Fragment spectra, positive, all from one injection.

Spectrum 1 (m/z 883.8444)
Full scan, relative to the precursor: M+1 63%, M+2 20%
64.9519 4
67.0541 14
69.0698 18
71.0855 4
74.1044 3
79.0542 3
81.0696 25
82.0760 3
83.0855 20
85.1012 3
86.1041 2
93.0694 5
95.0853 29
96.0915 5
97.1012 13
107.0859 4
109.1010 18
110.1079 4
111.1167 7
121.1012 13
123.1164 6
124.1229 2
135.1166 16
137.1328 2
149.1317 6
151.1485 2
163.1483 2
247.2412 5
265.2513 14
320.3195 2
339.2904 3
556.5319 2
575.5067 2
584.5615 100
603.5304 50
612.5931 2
By mass alone: 95.0853 C7H11+, 83.0855 C6H11+, 81.0696 C6H9+. Formula: undetermined. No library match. It comes off at 26.0 min. Energy setting: 30.

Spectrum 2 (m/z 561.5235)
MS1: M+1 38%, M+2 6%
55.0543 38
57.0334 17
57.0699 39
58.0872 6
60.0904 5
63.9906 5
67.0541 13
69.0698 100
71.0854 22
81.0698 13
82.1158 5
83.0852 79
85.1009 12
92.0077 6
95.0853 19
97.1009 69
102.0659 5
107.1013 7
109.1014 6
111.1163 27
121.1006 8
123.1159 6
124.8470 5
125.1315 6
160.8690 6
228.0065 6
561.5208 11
Candidate ion formulas, none certain: C37H69O3+ (score 0.90, explains 83%). If C37H69O3+: fragment formulas: 83.0852 C6H11+, 69.0698 C5H9+. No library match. It comes off at 25.8 min. Energy setting: 30.

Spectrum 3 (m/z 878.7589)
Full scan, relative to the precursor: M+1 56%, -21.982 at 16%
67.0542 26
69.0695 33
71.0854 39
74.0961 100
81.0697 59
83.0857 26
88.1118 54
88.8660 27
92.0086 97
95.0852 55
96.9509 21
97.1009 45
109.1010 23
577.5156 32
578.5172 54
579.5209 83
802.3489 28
By mass alone: 95.0852 C7H11+, 81.0697 C6H9+, 74.0961 C4H12N+. Formula: undetermined. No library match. It comes off at 26.0 min. Energy setting: 30.

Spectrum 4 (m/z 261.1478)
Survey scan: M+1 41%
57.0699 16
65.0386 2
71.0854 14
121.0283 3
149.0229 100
By mass alone: 71.0854 C5H11+, 57.0699 C4H9+. Formula: undetermined. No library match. It comes off at 25.9 min. Energy setting: 30.

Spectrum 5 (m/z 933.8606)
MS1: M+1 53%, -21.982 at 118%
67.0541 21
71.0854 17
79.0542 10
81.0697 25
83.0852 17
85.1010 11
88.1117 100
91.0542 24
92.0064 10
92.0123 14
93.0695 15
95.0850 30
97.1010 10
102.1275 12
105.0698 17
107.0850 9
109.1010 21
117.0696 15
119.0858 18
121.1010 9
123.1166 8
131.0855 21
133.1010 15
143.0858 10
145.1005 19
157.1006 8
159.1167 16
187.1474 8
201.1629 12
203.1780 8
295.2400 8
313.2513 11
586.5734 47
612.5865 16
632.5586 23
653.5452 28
By mass alone: 95.0850 C7H11+, 88.1117 C5H14N+, 81.0697 C6H9+. Formula: undetermined. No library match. It comes off at 25.9 min. Energy setting: 30.

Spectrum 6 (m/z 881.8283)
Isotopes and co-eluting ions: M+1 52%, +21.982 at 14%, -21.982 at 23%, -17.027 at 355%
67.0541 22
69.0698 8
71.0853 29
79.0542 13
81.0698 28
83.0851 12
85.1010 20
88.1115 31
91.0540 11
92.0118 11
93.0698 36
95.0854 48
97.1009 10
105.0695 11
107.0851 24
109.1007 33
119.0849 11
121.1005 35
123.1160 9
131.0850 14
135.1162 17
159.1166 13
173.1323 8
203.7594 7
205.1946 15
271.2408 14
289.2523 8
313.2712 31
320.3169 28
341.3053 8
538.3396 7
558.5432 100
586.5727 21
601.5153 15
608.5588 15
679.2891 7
By mass alone: 121.1005 C9H13+, 95.0854 C7H11+, 93.0698 C7H9+. Formula: undetermined. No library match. It comes off at 25.8 min. Energy setting: 30.

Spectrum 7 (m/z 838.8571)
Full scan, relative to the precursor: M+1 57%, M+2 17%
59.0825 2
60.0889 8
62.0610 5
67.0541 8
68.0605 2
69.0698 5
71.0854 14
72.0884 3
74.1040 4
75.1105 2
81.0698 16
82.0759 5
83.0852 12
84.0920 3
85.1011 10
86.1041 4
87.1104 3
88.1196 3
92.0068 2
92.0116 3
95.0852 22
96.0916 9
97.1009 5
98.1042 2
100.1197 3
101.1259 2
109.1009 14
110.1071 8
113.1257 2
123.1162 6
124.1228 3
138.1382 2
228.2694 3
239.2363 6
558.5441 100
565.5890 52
By mass alone: 109.1009 C8H13+, 95.0852 C7H11+, 81.0698 C6H9+. Formula: undetermined. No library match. It comes off at 25.9 min. Energy setting: 30.

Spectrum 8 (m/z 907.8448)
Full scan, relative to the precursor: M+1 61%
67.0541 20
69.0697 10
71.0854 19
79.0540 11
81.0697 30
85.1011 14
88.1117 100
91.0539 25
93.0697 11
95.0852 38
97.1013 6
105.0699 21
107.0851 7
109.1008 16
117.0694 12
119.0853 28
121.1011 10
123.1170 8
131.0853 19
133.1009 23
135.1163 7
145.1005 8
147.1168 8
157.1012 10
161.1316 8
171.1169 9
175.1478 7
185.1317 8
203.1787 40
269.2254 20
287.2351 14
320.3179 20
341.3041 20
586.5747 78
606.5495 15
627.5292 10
By mass alone: 95.0852 C7H11+, 88.1117 C5H14N+, 81.0697 C6H9+. Formula: undetermined. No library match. It comes off at 25.9 min. Energy setting: 30.

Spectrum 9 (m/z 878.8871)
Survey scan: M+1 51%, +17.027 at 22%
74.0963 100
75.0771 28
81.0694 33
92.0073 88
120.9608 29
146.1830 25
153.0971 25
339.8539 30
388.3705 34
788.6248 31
By mass alone: 81.0694 C6H9+, 74.0963 C4H12N+. Formula: undetermined. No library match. It comes off at 25.8 min. Energy setting: 30.

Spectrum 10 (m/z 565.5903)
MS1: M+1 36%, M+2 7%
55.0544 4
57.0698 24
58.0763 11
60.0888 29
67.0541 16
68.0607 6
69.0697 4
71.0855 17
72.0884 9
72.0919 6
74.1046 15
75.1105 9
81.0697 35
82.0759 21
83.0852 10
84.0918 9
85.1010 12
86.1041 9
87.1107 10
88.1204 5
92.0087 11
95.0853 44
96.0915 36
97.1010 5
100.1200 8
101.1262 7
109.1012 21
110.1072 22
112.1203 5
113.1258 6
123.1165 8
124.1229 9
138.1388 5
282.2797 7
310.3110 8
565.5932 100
By mass alone: 95.0853 C7H11+, 81.0697 C6H9+, 57.0698 C4H9+. Formula: undetermined. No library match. It comes off at 25.9 min. Energy setting: 30.

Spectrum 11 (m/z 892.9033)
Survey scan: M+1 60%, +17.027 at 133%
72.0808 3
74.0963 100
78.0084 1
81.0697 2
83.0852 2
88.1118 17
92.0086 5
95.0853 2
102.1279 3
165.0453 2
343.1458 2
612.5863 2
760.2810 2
By mass alone: 88.1118 C5H14N+, 74.0963 C4H12N+. Formula: undetermined. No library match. It comes off at 25.9 min. Energy setting: 30.

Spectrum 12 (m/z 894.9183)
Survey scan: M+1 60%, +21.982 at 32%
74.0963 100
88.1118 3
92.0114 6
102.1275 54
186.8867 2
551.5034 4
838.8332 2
By mass alone: 102.1275 C6H16N+, 74.0963 C4H12N+. Formula: undetermined. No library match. It comes off at 26.0 min. Energy setting: 30.

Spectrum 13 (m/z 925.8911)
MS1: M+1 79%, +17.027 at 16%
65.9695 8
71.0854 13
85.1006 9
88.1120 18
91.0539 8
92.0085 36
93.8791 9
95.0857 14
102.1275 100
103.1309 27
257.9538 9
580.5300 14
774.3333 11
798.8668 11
By mass alone: 102.1275 C6H16N+, 95.0857 C7H11+, 88.1120 C5H14N+. Formula: undetermined. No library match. It comes off at 25.9 min. Energy setting: 30.

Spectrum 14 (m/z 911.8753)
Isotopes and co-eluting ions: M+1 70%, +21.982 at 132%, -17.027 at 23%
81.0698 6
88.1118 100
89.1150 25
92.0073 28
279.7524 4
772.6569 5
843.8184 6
By mass alone: 88.1118 C5H14N+, 81.0698 C6H9+. Formula: undetermined. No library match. It comes off at 25.9 min. Energy setting: 30.

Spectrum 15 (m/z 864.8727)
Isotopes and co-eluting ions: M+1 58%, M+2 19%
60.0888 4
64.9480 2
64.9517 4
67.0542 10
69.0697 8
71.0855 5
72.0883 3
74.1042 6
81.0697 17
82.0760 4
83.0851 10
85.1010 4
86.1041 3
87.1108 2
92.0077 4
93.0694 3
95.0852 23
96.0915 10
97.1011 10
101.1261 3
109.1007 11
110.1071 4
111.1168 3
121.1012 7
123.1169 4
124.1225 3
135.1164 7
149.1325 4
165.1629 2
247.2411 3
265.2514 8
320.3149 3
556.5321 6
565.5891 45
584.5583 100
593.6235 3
By mass alone: 109.1007 C8H13+, 95.0852 C7H11+, 81.0697 C6H9+. Formula: undetermined. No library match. It comes off at 25.9 min. Energy setting: 30.

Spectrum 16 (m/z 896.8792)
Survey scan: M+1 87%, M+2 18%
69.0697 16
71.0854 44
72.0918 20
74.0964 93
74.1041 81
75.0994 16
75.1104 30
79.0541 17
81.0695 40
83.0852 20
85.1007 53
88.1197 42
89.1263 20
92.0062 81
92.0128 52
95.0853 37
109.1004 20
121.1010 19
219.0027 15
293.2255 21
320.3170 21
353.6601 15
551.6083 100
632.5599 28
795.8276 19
By mass alone: 85.1007 C6H13+, 74.0964 C4H12N+, 71.0854 C5H11+. Formula: undetermined. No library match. It comes off at 25.8 min. Energy setting: 30.

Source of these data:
Source: Mus musculus
Instrument: Thermo Q Exactive Orbitrap
Time: 96 h
Cobalamin: 500 nM
Treatment: iso-FA 16:0[D7] tracer
Strain: 3T3-L1
Material: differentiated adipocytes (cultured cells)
Genotype: Bckdha knockout
Dose: 100 uM
Title: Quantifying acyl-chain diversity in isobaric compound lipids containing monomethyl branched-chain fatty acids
